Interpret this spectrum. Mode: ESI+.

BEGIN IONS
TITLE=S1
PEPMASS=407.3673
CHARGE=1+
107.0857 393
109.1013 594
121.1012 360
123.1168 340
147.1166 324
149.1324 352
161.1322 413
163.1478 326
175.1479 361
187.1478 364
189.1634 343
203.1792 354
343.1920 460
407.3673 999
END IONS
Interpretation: By mass alone: 163.1478 C12H19+, 161.1322 C12H17+, 149.1324 C11H17+, 147.1166 C11H15+, 123.1168 C9H15+, 109.1013 C8H13+, 107.0857 C8H11+. tR 7.1 min.

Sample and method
Organisms in the study include: Homo sapiens, Felis catus
Mass spectrometer: qExactive
Method: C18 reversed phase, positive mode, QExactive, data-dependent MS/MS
Extract: 70% methanol swab extract
Title: Fermentation Festival Samples GNPS
Repository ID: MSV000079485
